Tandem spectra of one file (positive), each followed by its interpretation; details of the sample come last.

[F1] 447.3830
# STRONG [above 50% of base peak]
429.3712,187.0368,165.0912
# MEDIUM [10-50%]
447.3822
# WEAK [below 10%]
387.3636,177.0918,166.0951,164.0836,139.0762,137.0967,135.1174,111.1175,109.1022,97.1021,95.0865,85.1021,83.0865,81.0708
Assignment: The ion is C29H51O3+. Retention time: 498 s.

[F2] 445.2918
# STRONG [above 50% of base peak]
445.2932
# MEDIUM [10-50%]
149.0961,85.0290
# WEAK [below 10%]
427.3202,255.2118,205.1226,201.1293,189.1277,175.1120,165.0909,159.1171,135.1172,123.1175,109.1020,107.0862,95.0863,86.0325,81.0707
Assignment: [M+Na]+ of C25H42O5; probably Cholic Acid, Methyl Ester, COC(=O)CCC(C)C1CCC2C3C(O)CC4CC(O)CCC4(C)C3CC(O)C12C or a near isomer. Class: Steroids and steroid derivatives. This ion alone may not settle the call. Retention time: 342 s.
Annotated peaks: 81.0707 C6H9+; 85.0290 C4H5O2+; 95.0863 C7H11+; 107.0862 C8H11+; 109.1020 C8H13+; 123.1175 C9H15+; 135.1172 C10H15+; 149.0961 C10H13O+; 159.1171 C12H15+; 165.0909 C10H13O2+; 175.1120 C12H15O+; 189.1277 C13H17O+; 205.1226 C13H17O2+; 255.2118 C19H27+; 445.2932 C25H42NaO5+ (precursor)

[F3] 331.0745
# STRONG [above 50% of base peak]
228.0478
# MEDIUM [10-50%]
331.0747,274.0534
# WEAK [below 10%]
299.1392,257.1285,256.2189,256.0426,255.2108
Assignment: Tentative composition C16H15N2O4S+. Class: Carboxylic acids and derivatives. Retention time: 286 s.
Annotated peaks: 228.0478 C13H10NOS+; 274.0534 C14H12NO3S+; 331.0747 C16H15N2O4S+ (precursor)
Possible structures for C16H14N2O4S [M+H]+ (probability): CC(C(=O)NCC(=O)O)c1ccc2oc(-c3cccs3)nc2c1 (in silico) 12%; other 88%

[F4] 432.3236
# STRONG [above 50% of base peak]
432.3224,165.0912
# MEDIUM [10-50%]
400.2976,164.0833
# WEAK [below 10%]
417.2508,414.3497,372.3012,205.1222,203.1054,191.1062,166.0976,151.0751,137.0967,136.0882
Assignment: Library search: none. Ranked ion formulas (unconfirmed): C23H47NO4P+, score 0.32. Neutral losses: CH4O to 400.2976. Retention time: 484 s.

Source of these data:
Sample origin: Mus musculus
Acquired on: Q Exactive
Health: healthy
Extract: methanol-water (4:1)
Treatment: iron-deficient diet
Diet phase: returned to normal diet
Time: day 4
Material: feces
Method: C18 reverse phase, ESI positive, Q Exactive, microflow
Dataset: 09182020 Mouse diet study microflow
Accession: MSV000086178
